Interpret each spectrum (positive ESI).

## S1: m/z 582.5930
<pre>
- 281.2948:337 <C18H37N2+>
- 282.2788:999 <C18H36NO+>
- 299.3050:248 <C18H39N2O+>
- 537.5350:275 <C34H69N2O2+>
</pre>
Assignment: Tentatively N-[2-(hexadecanoylamino)ethyl]octadecanamide, CCCCCCCCCCCCCCCCCC(=O)NCCNC(=O)CCCCCCCCCCCCCCC or a related isomer (C36H72N2O2, [M+NH4]+). Estimated probability 0.65. Observed at 6.3 min.
Ranked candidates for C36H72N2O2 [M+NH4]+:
  0.65 N-[2-(hexadecanoylamino)ethyl]octadecanamide, CCCCCCCCCCCCCCCCCC(=O)NCCNC(=O)CCCCCCCCCCCCCCC
  0.35 not listed

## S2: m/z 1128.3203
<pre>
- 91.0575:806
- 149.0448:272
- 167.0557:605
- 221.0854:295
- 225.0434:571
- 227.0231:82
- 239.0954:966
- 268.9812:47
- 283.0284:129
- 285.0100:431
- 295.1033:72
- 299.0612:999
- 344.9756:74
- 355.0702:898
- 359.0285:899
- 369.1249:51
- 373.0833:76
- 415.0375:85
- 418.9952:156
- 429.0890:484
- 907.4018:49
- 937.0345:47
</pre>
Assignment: Likely siloxane background ion. Estimated probability 0.95. Observed at 5.9 min.

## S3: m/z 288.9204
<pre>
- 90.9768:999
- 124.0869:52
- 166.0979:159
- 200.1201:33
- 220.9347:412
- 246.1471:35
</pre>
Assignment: Likely inorganic or metal-containing ion. Estimated probability 0.80. Observed at 4.5 min.

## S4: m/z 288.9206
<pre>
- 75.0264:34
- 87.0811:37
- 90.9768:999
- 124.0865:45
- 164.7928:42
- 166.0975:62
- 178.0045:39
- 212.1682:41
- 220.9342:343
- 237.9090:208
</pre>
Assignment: Likely inorganic or metal-containing ion. Estimated probability 0.80. Observed at 2.6 min.

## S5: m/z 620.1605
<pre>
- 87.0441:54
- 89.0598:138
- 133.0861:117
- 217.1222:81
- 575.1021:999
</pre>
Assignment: Neutral losses: C2H7N to 575.1021. Ranked ion formulas (unconfirmed): C28H30NO15+ 0.24. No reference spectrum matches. Observed at 5.1 min.

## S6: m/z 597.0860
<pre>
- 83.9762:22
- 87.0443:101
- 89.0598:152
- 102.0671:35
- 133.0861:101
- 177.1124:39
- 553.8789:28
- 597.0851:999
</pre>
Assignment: Formula: undetermined. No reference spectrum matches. Observed at 5.1 min.

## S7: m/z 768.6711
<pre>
- 81.0701:186 <C6H9+>
- 83.0857:103 <C6H11+>
- 85.1014:151 <C6H13+>
- 95.0857:370 <C7H11+>
- 97.1013:61 <C7H13+>
- 109.1013:563 <C8H13+>
- 119.0856:37
- 123.1173:57 <C9H15+>
- 155.1066:33
- 173.1174:153 <C9H17O3+>
- 267.2675:33
- 439.3410:35
- 453.3581:33
- 467.3741:999 <C28H51O5+>
- 481.3893:40
- 495.4036:575 <C30H55O5+>
- 579.5352:514 <C37H71O4+>
- 593.5539:61 <C38H73O4+>
</pre>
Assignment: Ion formula probably C46H90NO7+. Observed at 6.0 min.

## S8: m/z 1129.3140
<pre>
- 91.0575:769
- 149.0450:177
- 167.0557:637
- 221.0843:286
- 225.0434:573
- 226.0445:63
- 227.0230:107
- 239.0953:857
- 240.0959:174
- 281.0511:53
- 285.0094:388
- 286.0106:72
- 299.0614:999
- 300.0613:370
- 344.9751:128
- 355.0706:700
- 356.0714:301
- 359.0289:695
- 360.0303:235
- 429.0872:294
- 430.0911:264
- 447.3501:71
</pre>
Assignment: Likely siloxane background ion. Estimated probability 0.95. Observed at 6.0 min.

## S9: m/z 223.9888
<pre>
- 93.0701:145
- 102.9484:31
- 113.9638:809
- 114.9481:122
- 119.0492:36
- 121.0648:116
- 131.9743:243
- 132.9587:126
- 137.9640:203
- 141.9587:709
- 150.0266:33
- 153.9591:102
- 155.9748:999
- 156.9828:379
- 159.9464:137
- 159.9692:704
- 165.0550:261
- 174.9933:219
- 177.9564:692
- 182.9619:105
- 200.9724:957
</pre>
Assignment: Likely inorganic or metal-containing ion. Estimated probability 0.80. Observed at 0.9 min.

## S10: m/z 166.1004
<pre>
- 83.0606:33
- 124.0870:999 <C6H10N3+>
- 125.0711:97 <C6H9N2O+>
- 125.0823:195
- 149.0823:44
- 166.0973:516 <precursor>
</pre>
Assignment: Ion C8H12N3O+, likely [M+H]+ of C8H11N3O; structure open. Estimated probability 0.83. Observed at 7.3 min.
Ranked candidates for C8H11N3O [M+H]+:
  0.08 CC(=O)Nc1ccc(C)c(N)n1 (in silico)
  0.08 N-(2,4-diaminophenyl)acetamide, CC(=O)Nc1ccc(N)cc1N
  0.04 CC(=O)Nc1nc(N)ccc1C (in silico)
  0.04 CC(=O)Nc1cc(C)cc(N)n1 (in silico)
  0.76 not listed

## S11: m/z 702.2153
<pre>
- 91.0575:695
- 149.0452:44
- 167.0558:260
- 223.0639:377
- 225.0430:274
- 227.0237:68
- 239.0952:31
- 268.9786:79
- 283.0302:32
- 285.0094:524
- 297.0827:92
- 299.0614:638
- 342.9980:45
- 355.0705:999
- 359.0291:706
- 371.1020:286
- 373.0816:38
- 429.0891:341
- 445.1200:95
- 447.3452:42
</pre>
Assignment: Likely siloxane background ion. Estimated probability 0.95. Observed at 6.0 min.

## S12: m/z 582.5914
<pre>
- 89.0601:45
- 281.2949:354 <C18H37N2+>
- 282.2789:999 <C18H36NO+>
- 299.3052:275 <C18H39N2O+>
- 537.5350:266 <C34H69N2O2+>
</pre>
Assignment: Tentatively N-[2-(hexadecanoylamino)ethyl]octadecanamide, CCCCCCCCCCCCCCCCCC(=O)NCCNC(=O)CCCCCCCCCCCCCCC or a related isomer (C36H72N2O2, [M+NH4]+). Estimated probability 0.65. Observed at 5.9 min.
Ranked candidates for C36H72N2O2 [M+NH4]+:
  0.65 N-[2-(hexadecanoylamino)ethyl]octadecanamide, CCCCCCCCCCCCCCCCCC(=O)NCCNC(=O)CCCCCCCCCCCCCCC
  0.35 not listed

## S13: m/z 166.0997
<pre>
- 83.0607:31
- 124.0871:999 <C6H10N3+>
- 125.0711:92 <C6H9N2O+>
- 125.0822:168
- 149.0822:37
- 166.0974:472 <precursor>
</pre>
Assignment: Ion C8H12N3O+, likely [M+H]+ of C8H11N3O; structure open. Estimated probability 0.89. Observed at 6.9 min.
Ranked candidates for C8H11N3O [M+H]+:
  0.09 N-(2,5-dimethylpyrimidin-4-yl)acetamide, CC(=O)Nc1nc(C)ncc1C (in silico)
  0.04 CC(=O)Nc1cnc(C)nc1C (in silico)
  0.04 CC(=O)Nc1nc(C)cnc1C (in silico)
  0.83 not listed

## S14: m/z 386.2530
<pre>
- 87.0442:520 <C4H7O2+>
- 89.0601:35
- 121.0650:315 <C8H9O+>
- 133.0855:51 <C6H13O3+>
- 163.0756:88 <C10H11O2+>
- 177.1275:528 <C12H17O+>
- 207.1019:999 <C12H15O3+>
- 263.1637:220
- 313.1641:155 <C16H25O6+>
</pre>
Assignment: Tentatively Cc1cc(CCC(=O)OCCOCCOCCO)cc(C(C)(C)C)c1O or a related isomer (C20H32O6, [M+NH4]+). Likely class: Benzene and substituted derivatives. Estimated probability 0.53. Observed at 5.9 min.
Ranked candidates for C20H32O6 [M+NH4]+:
  0.47 Cc1cc(CCC(=O)OCCOCCOCCO)cc(C(C)(C)C)c1O
  0.53 not listed

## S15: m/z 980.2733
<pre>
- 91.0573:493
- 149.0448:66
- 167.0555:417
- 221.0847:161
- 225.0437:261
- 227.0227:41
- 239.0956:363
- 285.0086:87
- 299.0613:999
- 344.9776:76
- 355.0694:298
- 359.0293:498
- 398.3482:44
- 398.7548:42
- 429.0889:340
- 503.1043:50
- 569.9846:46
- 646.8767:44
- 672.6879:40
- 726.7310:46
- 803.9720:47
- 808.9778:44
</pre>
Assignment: Likely siloxane background ion. Estimated probability 0.95. Observed at 6.2 min.

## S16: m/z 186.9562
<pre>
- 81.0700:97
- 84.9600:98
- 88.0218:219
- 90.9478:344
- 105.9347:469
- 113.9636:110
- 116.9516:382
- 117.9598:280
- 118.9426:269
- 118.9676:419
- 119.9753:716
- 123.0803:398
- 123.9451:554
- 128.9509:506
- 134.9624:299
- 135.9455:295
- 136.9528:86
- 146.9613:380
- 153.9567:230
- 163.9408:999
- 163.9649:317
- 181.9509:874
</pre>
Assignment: Likely inorganic or metal-containing ion. Estimated probability 0.80. Observed at 2.8 min.

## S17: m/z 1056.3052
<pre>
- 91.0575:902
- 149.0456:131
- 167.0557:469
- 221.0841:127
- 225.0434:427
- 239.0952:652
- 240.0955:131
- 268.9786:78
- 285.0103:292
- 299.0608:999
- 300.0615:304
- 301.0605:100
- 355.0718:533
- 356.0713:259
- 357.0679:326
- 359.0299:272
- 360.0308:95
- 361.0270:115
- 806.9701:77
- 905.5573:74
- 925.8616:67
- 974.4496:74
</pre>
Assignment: Likely siloxane background ion. Estimated probability 0.95. Observed at 5.9 min.

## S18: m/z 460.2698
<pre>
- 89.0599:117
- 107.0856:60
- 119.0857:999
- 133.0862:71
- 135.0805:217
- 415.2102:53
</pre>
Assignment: Ranked ion formulas (unconfirmed): C26H38NO6+ 0.34. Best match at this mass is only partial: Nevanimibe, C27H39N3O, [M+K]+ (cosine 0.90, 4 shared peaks). Observed at 7.1 min.

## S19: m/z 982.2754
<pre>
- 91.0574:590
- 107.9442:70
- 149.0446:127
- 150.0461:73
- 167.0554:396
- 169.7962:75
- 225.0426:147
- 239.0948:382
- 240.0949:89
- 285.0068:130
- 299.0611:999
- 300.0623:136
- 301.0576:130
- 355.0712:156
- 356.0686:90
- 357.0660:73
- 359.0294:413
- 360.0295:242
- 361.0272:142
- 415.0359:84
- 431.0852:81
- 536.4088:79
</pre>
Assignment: Likely siloxane background ion. Estimated probability 0.95. Observed at 6.5 min.

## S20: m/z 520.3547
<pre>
- 87.0442:42
- 89.0599:194
- 91.9248:38
- 133.0859:158
- 251.0468:379
- 307.1093:517 <C16H20O4P+>
- 317.3158:34
- 344.3170:34
- 349.9321:31
- 363.1725:999 <C20H28O4P+>
- 419.2348:531 <C24H36O4P+>
- 475.3001:240 <C28H44O4P+>
- 478.5349:315
- 520.3555:46 <precursor>
</pre>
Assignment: [M+NH4]+ of C30H47O4P; best candidate, uncertain: bis(2,4-ditert-butylphenyl) ethyl phosphate, CCOP(=O)(Oc1ccc(C(C)(C)C)cc1C(C)(C)C)Oc1ccc(C(C)(C)C)cc1C(C)(C)C. Estimated probability 0.62. Observed at 6.1 min.
Ranked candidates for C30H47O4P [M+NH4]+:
  0.62 bis(2,4-ditert-butylphenyl) ethyl phosphate, CCOP(=O)(Oc1ccc(C(C)(C)C)cc1C(C)(C)C)Oc1ccc(C(C)(C)C)cc1C(C)(C)C
  0.38 not listed

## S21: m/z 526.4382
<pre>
- 85.1014:203 <C6H13+>
- 87.0443:38
- 89.0598:999
- 99.1170:32
- 117.0910:34
- 133.0860:693
- 177.1123:216
- 221.1386:41
- 239.1484:38
- 283.1739:51 <C12H27O7+>
- 327.2012:287 <C14H31O8+>
- 447.3475:34
- 481.3747:38
- 509.4052:164 <C27H57O8+>
</pre>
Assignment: Ion C27H60NO8+, likely [M+NH4]+ of C27H56O8; structure open. Likely class: Organooxygen compounds. A better scan would help confirm this. Estimated probability 0.92. Observed at 5.5 min.
Ranked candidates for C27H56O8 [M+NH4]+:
  0.17 CCCCCCCCCCCCCOCCOCCOCCOCCOCCOCCOCCO
  0.09 CCCCCCCCCCCC(C)OCCOCCOCCOCCOCCOCCOCCO (in silico)
  0.74 not listed

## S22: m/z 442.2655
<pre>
- 81.0701:83 <C6H9+>
- 83.0858:114 <C6H11+>
- 99.0804:90 <C6H11O+>
- 103.0390:794 <C4H7O3+>
- 123.1170:204 <C9H15+>
- 153.1276:41 <C10H17O+>
- 155.1432:937 <C10H19O+>
- 173.1538:201 <C10H21O2+>
- 185.1538:999 <C11H21O2+>
- 203.1649:151 <C11H23O3+>
- 215.1643:236 <C12H23O3+>
</pre>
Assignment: Ion C19H40NO10+, likely [M+NH4]+ of C19H36O10; structure open. Estimated probability 0.86. Observed at 5.3 min.

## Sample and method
Mass spectrometer: Q-Exactive
Study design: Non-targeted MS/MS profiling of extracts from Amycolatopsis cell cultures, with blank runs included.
Run type: blank
Method: Q-Exactive LC-MS/MS
Data set: Amycolatopsis Extracts
Tags: Amycolatopsis, LC-MS/MS, extracts
